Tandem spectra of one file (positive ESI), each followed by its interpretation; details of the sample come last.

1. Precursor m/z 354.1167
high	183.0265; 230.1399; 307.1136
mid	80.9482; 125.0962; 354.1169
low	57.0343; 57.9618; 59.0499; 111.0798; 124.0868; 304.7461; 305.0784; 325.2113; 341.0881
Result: Fragments with one fitting formula: 59.0499 C3H7O+. Tentative formulas, best first: C14H21NNaO8+ 0.20. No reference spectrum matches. Eluted at 137 s.

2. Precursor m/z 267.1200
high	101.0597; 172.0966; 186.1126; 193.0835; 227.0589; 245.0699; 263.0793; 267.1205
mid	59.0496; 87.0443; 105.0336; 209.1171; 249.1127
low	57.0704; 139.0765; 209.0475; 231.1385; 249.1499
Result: Composition C12H20NaO5+; not identified further. Another ion of the same compound would help confirm this. Some main peaks are unassigned, so the spectrum may be mixed. Eluted at 134 s.

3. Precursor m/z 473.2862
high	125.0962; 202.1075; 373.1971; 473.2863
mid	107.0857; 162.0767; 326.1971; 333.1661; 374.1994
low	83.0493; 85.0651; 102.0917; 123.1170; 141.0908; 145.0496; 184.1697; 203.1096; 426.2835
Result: Fragments with one fitting formula: 123.1170 C9H15+, 107.0857 C8H11+. Tentative formulas, best first: C23H41N2O8+ 0.26. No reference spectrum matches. Eluted at 137 s.

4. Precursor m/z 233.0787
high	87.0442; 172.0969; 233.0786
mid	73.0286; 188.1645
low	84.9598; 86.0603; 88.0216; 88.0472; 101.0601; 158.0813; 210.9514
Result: Ion formula probably C11H14NaO4+. Estimated probability 0.51. Eluted at 131 s.
Peaks:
73.0286: C3H5O2+
87.0442: C4H7O2+
101.0601: C5H9O2+
233.0786: precursor

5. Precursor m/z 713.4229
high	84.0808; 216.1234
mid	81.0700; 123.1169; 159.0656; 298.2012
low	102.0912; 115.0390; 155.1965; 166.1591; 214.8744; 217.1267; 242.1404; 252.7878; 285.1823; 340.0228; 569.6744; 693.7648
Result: Ion formula probably C36H61N2O12+. Estimated probability 0.67. Eluted at 134 s.
Peaks:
81.0700: C6H9+
84.0808: C5H10N+
102.0912: C5H12NO+
115.0390: C5H7O3+
123.1169: C9H15+
159.0656: C7H11O4+
166.1591: C11H20N+
216.1234: C10H18NO4+
242.1404: C12H20NO4+
285.1823: C14H25N2O4+
298.2012: C16H28NO4+

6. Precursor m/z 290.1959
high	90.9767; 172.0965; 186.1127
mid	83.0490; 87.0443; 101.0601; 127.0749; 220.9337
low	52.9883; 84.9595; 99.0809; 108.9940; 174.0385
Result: Ion formula probably C14H28NO5+. This scan alone may not settle the call. Estimated probability 0.69. Eluted at 134 s.
Peaks:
83.0490: C5H7O+
87.0443: C4H7O2+
99.0809: C6H11O+
101.0601: C5H9O2+
127.0749: C7H11O2+
172.0965: C8H14NO3+
186.1127: C9H16NO3+

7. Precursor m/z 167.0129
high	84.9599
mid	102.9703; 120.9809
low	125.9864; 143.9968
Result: Likely inorganic or metal-containing ion. Estimated probability 0.80. Eluted at 130 s.

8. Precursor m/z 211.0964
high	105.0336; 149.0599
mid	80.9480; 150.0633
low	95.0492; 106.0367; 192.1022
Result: Tentatively 2-(2-Hydroxyethoxy)ethyl benzoate, O=C(OCCOCCO)c1ccccc1 or a related isomer (C11H14O4, [M+H]+). Estimated probability 0.52. Eluted at 136 s.
Peaks:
105.0336: C7H5O+
149.0599: C9H9O2+ loss of C2H6O2
Possible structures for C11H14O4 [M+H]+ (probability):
2-(2-Hydroxyethoxy)ethyl benzoate, O=C(OCCOCCO)c1ccccc1: 44%
not listed: 56%

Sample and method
Mass spectrometer: Q Exactive
Study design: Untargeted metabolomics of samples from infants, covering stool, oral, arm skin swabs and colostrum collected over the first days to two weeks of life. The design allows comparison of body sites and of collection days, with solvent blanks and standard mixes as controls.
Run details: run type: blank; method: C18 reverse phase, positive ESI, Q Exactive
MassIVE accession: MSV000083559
